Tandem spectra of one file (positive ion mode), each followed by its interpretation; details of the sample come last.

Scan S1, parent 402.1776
86.097 60
163.075 75 C10H11O2+
177.091 63 C11H13O2+
189.091 79 C12H13O2+
201.091 68 C13H13O2+
217.086 70 C13H13O3+
219.102 59 C13H15O3+
227.107 60 C15H15O2+
229.086 58
235.096 67 C13H15O4+
241.085 61 C15H13O3+
247.096 60
253.122 57 C17H17O2+
259.095 66
261.112 66 C15H17O4+
281.117 61
289.107 67 C16H17O5+
291.086 57 C15H15O6+
297.112 81
335.112 60 C17H19O7+ (CH9NO2 lost)
339.144 60 C17H23O7+ (CH5NO2 lost)
349.128 75 C18H21O7+ (2 H2O + NH3 lost)
367.102 68
367.139 99 C18H23O8+ (H2O + NH3 lost)
371.121 61
385.147 65
386.232 100
400.213 97
ID: Ion formula probably C18H28NO9+. Confidence 0.57. RT = 4.8 min

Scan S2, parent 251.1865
57.034 8 C3H5O+
59.050 100 C3H7O+
109.029 8
117.091 25 C6H13O2+
119.086 6 C9H11+
141.055 16
147.081 5
161.096 5
163.076 5
164.071 6
169.050 63
170.053 6
175.076 5
175.133 5 C9H19O3+ (C3H8O2 lost)
177.091 5
190.086 5
191.071 8
191.107 5
192.102 5
193.086 7
201.076 7
205.086 6
207.102 4
218.118 4
219.065 4
220.060 4
233.117 4
251.185 8 C12H27O5+ (precursor)
ID: [M+H]+ of C12H26O5; best candidate, uncertain: Tetrapropylene glycol, CC(O)COC(C)COC(C)COC(C)CO. Confidence 0.69. RT = 4.8 min.
Structure candidates for C12H26O5 [M+H]+, most likely first: Tetrapropylene glycol, CC(O)COC(C)COC(C)COC(C)CO, p=0.69 | CC(O)COC(C)COCC(C)OCC(C)O, p=0.04 | other, p=0.27

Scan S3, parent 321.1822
145.101 5 C11H13+
159.081 5 C11H11O+
161.096 5 C11H13O+
173.096 6 C12H13O+
175.076 5 C11H11O2+
187.076 5 C12H11O2+
187.112 4 C13H15O+
189.091 6 C12H13O2+
201.091 8 C13H13O2+
215.107 6 C14H15O2+
217.087 7 C13H13O3+
231.102 5 C14H15O3+ (C3H10N2O lost)
233.118 5 C14H17O3+ (C3H8N2O lost)
243.102 6 C15H15O3+ (C2H10N2O lost)
247.096 5 C14H15O4+ (C3H10N2 lost)
260.128 4 C15H18NO3+ (C2H7NO lost)
260.201 6
261.110 6
261.160 4 C15H21N2O2+ (C2H4O2 lost)
262.108 6 C14H16NO4+ (C3H9N lost)
275.127 5 C16H19O4+ (CH6N2 lost)
288.086 5
289.121 5
289.155 34 C16H21N2O3+ (CH4O lost)
290.102 8
290.158 4
319.167 7
321.181 100 C17H25N2O4+ (precursor)
ID: Ion formula probably C17H25N2O4+. Confidence 0.56. RT = 4.8 min

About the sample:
Listed for the study as a whole: Synechococcus, environmental samples
Mass spectrometer: Q Exactive HF-X
Study design: Interlaboratory comparison of LC-MS analysis of marine dissolved organic matter and algal extracts. Runs are replicate injections of DOM samples and blanks from one lab in positive mode.
Preparation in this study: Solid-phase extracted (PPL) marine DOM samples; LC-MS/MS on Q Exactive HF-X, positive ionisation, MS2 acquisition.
Method: positive mode, MS2, Q Exactive HF-X
Study: DOM Interlab-LCMS 2021 - lab 18
MassIVE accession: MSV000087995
